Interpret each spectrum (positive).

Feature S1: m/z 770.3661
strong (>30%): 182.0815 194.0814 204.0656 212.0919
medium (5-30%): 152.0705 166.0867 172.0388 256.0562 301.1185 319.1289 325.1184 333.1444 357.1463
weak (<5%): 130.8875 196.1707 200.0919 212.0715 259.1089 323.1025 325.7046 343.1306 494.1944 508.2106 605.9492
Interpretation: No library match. No confident formula. By mass alone: 166.0867 C9H12NO2+, 152.0705 C8H10NO2+. Observed at 2.6 min.

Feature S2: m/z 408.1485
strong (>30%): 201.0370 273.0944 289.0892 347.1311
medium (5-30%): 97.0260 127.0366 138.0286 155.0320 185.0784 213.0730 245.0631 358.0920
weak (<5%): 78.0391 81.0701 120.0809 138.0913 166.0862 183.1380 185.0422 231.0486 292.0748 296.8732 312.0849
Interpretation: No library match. Ranked ion formulas (unconfirmed): C14H27NNaO11+ (score 0.29, explains 91%). Observed at 2.4 min.

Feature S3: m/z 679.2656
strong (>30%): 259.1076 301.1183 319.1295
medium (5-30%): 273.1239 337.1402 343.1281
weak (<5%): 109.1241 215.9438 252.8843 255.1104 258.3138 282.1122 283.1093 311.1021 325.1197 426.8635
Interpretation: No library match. Ranked ion formulas (unconfirmed): C39H39N2O9+ (score 0.18, explains 73%). Observed at 2.7 min.

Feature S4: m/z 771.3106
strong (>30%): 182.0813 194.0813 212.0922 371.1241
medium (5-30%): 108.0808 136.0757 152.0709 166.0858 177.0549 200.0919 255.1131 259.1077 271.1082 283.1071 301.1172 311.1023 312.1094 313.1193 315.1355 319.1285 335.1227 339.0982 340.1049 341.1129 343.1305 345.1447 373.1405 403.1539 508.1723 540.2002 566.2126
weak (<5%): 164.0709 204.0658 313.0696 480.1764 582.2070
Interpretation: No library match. No confident formula. By mass alone: 152.0709 C8H10NO2+, 136.0757 C8H10NO+, 108.0808 C7H10N+. Observed at 2.7 min.

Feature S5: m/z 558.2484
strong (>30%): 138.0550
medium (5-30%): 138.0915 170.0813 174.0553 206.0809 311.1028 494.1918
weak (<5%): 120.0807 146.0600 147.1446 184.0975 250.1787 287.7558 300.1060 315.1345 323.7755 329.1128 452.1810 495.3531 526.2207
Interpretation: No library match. No confident formula. By mass alone: 170.0813 C8H12NO3+, 138.0915 C8H12NO+, 138.0550 C7H8NO2+. Observed at 2.4 min.

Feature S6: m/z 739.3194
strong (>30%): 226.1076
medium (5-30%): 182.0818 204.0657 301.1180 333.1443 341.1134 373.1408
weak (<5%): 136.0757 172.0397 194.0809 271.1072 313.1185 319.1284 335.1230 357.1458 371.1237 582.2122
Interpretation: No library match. Ranked ion formulas (unconfirmed): C37H47N4O12+ (score 0.10, explains 100%). Observed at 2.7 min.

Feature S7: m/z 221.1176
strong (>30%): 221.1174 [C13H17O3+ (precursor)]
medium (5-30%): 81.0700 [C6H9+] 90.9766 105.0699 [C8H9+] 109.0648 [C7H9O+] 119.0858 [C9H11+] 121.0650 [C8H9O+] 121.1014 [C9H13+] 133.1014 [C10H13+ (loss of C3H4O3)] 137.0594 [C8H9O2+ (loss of C5H8O)] 147.1169 [C11H15+ (loss of C2H2O3)] 160.0890 [C11H12O+•] 161.0962 [C11H13O+ (loss of C2H4O2)] 163.1117 [C11H15O+ (loss of C2H2O2)] 175.1119 [C12H15O+ (loss of CH2O2)] 193.1223 [C12H17O2+ (loss of CO)] 203.1060 [C13H15O2+ (loss of H2O)]
weak (<5%): 85.9373 135.1160 [C10H15+ (loss of C3H2O3)] 145.1016 [C11H13+ (loss of C2H4O3)] 149.0235 [C8H5O3+ (loss of C5H12)] 157.1006 [C12H13+ (loss of CH2O2 + H2O)] 161.1321 179.1073 [C11H15O2+ (loss of C2H2O)]
Interpretation: Ion C13H17O3+, likely [M+H]+ of C13H16O3; structure open. Confidence 0.72. Observed at 2.4 min.

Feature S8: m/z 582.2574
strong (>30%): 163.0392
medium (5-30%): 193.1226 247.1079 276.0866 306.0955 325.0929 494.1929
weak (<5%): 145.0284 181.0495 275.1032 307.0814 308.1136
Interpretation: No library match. Ranked ion formulas (unconfirmed): C32H37N3NaO6+ (score 0.12, explains 98%). Observed at 2.6 min.

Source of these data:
Species: Cucumis melo
MS platform: Q Exactive
Study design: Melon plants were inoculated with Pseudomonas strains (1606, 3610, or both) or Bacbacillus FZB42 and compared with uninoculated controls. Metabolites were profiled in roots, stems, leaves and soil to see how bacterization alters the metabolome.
Material: leaf 6
Treatment: uninoculated control
Data set: bacterized plants
